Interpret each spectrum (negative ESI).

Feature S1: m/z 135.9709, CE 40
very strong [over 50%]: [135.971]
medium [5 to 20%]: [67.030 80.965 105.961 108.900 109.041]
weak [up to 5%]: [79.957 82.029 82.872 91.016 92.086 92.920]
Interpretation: C2H2NO4S-; most likely C2H3NO4S as [M-H]-. No structure assigned. It comes off at 727 s.

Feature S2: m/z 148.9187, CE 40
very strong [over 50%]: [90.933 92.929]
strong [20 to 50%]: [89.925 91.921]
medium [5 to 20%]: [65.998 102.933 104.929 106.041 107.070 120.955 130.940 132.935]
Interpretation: Reads as inorganic or metal-containing ion. It comes off at 728 s.

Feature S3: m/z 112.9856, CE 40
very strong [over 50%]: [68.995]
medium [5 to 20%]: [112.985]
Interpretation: [M-H]- of C2HF3O2, probably Trifluoroacetic acid, O=C(O)C(F)(F)F. It comes off at 729 s.
Structure candidates for C2HF3O2 [M-H]-, most likely first: 0.81 Trifluoroacetic acid, O=C(O)C(F)(F)F | 0.19 not listed
Peak assignments: 68.995 CF3- loss of CO2 | 112.985 C2F3O2- (precursor)

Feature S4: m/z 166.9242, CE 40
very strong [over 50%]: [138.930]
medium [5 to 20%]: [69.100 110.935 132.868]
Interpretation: Reads as inorganic or metal-containing ion. It comes off at 729 s.

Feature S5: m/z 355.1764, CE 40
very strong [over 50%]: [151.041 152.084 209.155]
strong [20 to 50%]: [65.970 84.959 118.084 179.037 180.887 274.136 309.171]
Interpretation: Best ion formula, uncertain: C18H27O7-. It comes off at 731 s.
Peak assignments: 151.041 C8H7O3- | 152.084 C9H12O2-• | 209.155 C13H21O2- | 309.171 C17H25O5- loss of CH2O2

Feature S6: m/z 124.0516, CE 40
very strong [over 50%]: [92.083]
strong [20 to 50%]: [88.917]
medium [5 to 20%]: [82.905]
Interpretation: Best ion formula, uncertain: C5H6N3O-. Much of the strong signal is not assigned to this ion. The spectrum may be mixed. It comes off at 732 s.

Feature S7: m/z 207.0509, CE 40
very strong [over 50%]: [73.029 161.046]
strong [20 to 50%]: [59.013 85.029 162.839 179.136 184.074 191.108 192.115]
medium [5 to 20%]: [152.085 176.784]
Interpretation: Composition C7H11O7-; not identified further. A better scan would help confirm this. The spectrum may be mixed. It comes off at 732 s.
Peak assignments: 59.013 C2H3O2- | 73.029 C3H5O2- | 85.029 C4H5O2- | 161.046 C6H9O5- loss of CH2O2

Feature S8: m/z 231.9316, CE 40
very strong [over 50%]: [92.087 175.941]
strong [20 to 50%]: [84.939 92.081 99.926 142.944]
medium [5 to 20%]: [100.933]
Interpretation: Reads as inorganic or metal-containing ion. A better scan would help confirm this. It comes off at 733 s.

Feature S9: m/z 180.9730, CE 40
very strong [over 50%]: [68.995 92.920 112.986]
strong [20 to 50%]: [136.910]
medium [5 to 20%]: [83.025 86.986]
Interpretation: [M-H+HCOONa]- of C2HF3O2, probably Trifluoroacetic acid, O=C(O)C(F)(F)F. This ion alone may not settle the call. It comes off at 734 s.
Peak assignments: 68.995 CF3- | 86.986 CHFNaO2- loss of C2F2O2 | 112.986 C2F3O2- loss of CHNaO2

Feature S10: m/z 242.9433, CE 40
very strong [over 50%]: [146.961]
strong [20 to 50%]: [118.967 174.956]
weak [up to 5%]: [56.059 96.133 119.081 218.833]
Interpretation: Reads as inorganic or metal-containing ion. It comes off at 735 s.

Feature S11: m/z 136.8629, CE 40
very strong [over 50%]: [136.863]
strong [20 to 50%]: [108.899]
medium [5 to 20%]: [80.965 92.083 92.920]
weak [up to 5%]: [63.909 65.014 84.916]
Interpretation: Reads as inorganic or metal-containing ion. The spectrum may be mixed. It comes off at 735 s.

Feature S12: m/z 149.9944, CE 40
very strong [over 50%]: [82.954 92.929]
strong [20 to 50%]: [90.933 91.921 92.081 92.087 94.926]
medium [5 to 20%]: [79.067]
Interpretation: Reads as inorganic or metal-containing ion. It comes off at 736 s.

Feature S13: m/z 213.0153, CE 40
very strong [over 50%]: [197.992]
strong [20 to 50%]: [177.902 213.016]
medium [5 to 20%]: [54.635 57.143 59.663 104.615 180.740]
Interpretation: C7H5N2O6-; most likely C7H6N2O6 as [M-H]-. No structure assigned. It comes off at 737 s.

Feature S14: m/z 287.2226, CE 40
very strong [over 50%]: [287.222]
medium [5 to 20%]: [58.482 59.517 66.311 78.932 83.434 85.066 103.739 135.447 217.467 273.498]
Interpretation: Best ion formula, uncertain: C16H31O4-. A better scan would help confirm this. It comes off at 737 s.

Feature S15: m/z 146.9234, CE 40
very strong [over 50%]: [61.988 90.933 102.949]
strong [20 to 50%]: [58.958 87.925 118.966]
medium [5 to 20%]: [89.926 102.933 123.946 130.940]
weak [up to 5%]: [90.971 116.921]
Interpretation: Reads as inorganic or metal-containing ion. The spectrum may be mixed. It comes off at 738 s.

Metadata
Organism: Canis lupus familiaris
MS platform: Thermo Q Exactive Orbitrap
Material: serum
Sample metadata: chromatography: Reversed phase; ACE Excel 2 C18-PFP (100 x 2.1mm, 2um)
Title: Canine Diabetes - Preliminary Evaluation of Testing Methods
